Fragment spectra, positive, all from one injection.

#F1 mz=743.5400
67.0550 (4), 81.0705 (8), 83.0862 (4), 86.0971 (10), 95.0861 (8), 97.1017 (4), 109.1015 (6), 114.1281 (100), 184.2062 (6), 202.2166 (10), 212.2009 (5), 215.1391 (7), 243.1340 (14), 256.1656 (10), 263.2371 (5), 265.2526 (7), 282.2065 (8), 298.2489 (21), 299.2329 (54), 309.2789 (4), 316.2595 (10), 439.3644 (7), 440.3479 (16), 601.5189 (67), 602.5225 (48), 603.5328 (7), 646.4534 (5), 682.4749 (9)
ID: Losses from the precursor: C2H8NO4P to 602.5225. Probably PE 36:3, C41H76NO8P, as [M+H]+. The selected precursor is its M+1 isotope peak. Eluted at 3491 s.

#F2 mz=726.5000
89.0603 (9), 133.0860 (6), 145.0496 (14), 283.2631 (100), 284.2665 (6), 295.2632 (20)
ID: Low-mass fragments fit 133.0860 C6H13O3+, 89.0603 C4H9O2+. Ranked ion formulas (unconfirmed): C36H72NO13+ (score 0.75, explains 83%). The first would be C36H68O13 as [M+NH4]+. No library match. Eluted at 3505 s.

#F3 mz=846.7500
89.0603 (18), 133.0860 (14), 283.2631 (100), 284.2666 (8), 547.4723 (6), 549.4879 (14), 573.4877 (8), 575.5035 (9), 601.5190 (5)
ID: Low-mass fragments fit 133.0860 C6H13O3+, 89.0603 C4H9O2+. No formula scored well. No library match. Eluted at 3499 s.

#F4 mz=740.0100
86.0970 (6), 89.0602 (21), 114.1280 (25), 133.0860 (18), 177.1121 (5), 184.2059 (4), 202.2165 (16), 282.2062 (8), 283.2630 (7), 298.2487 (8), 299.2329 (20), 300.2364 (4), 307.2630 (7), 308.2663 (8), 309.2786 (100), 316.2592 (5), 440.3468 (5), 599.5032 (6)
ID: Low-mass fragments fit 133.0860 C6H13O3+, 114.1280 C7H16N+, 89.0602 C4H9O2+, 86.0970 C5H12N+. No formula scored well. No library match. Eluted at 3508 s.

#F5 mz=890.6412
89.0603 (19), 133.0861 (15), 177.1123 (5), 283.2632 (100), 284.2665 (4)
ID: [M+NH4]+ of C44H88O16; probably CCCCCCCCCCCCCCCC(=O)OCCOCCOCCOCCOCCOCCOCCOCCOCCOCCOCCOCCOCCOCCO or a near isomer. Eluted at 3465 s.
Candidates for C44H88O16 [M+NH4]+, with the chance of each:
- CCCCCCCCCCCCCCCC(=O)OCCOCCOCCOCCOCCOCCOCCOCCOCCOCCOCCOCCOCCOCCO (73%)
- none of these (27%)

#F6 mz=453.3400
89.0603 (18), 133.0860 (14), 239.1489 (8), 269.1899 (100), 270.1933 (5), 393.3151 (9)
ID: Low-mass fragments fit 133.0860 C6H13O3+, 89.0603 C4H9O2+. No formula scored well. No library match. Eluted at 3480 s.

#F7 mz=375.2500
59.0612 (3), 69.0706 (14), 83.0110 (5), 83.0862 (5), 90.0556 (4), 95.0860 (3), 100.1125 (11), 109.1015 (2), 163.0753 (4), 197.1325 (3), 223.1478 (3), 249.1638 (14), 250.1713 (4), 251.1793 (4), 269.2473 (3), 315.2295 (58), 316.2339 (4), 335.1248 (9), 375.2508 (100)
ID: Losses from the precursor: C2H4O2 to 315.2295. Low-mass fragments fit 100.1125 C6H14N+, 95.0860 C7H11+, 90.0556 C3H8NO2+, 83.0862 C6H11+, 69.0706 C5H9+. No formula scored well. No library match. Eluted at 3496 s.

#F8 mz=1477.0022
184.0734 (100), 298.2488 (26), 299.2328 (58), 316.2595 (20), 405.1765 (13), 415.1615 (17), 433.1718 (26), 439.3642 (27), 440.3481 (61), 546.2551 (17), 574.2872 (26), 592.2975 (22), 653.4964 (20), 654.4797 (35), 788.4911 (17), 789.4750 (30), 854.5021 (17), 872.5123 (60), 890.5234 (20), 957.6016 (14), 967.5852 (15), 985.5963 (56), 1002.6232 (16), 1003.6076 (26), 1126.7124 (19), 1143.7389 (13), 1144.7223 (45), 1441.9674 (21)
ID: Losses from the precursor: H2O + NH3 to 1441.9674. No formula scored well. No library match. Eluted at 3504 s.

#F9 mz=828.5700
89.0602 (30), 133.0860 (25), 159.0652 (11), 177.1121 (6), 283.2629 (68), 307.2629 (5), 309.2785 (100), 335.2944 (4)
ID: Tentative composition C41H82NO15+. This spectrum alone may not be enough to confirm it. Eluted at 3507 s.

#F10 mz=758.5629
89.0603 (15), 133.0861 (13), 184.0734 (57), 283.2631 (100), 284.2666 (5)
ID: Low-mass fragments fit 133.0861 C6H13O3+, 89.0603 C4H9O2+. No formula scored well. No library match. Eluted at 3504 s.

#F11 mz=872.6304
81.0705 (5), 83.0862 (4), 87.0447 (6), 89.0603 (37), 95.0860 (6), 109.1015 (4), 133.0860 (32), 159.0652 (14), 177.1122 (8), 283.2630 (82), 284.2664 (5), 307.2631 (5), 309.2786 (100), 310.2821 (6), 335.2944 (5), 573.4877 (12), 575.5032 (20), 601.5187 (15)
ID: Low-mass fragments fit 133.0860 C6H13O3+, 95.0860 C7H11+, 89.0603 C4H9O2+, 87.0447 C4H7O2+, 81.0705 C6H9+. No formula scored well. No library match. Eluted at 3495 s.

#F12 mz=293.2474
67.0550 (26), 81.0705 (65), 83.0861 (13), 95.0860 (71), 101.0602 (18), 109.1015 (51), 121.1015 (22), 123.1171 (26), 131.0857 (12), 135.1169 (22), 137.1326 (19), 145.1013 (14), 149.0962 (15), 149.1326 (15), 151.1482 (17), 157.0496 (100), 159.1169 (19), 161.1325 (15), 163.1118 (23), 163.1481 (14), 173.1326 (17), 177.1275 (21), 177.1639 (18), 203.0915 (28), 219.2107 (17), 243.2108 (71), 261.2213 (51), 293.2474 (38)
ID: Losses from the precursor: CH4O to 261.2213. Ion formula C19H33O2+; adduct and structure open. Eluted at 3503 s.

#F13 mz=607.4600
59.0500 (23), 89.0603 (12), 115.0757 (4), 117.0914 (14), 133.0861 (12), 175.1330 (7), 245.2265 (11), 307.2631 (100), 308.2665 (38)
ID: Low-mass fragments fit 133.0861 C6H13O3+, 117.0914 C6H13O2+, 89.0603 C4H9O2+. No formula scored well. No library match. Eluted at 3466 s.

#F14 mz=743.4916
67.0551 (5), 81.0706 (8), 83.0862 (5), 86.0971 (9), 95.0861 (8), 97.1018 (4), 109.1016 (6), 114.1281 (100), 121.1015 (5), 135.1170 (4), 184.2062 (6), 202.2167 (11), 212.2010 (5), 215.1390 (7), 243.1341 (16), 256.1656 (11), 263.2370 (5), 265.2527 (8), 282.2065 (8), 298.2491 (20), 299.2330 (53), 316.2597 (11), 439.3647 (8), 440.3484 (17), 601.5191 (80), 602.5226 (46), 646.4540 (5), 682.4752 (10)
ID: Tentative composition C38H72NaO12+. Another ion of the same compound would help confirm this. Eluted at 3482 s.

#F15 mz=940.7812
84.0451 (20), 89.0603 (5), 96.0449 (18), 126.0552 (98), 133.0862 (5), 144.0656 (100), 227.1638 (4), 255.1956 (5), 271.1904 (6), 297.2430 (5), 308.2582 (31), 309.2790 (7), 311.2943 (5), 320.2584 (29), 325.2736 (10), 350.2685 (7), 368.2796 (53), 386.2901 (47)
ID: Low-mass fragments fit 144.0656 C6H10NO3+, 133.0862 C6H13O3+, 126.0552 C6H8NO2+, 96.0449 C5H6NO+, 84.0451 C4H6NO+. No formula scored well. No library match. Eluted at 3497 s.

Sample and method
Organism: Aspergillus nidulans
Mass spectrometer: Q Exactive
Preparation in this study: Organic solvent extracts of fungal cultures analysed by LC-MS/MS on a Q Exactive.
Genotype: rpdA knockdown
Strain: FGSC A4
Extract: organic solvent extract
Project: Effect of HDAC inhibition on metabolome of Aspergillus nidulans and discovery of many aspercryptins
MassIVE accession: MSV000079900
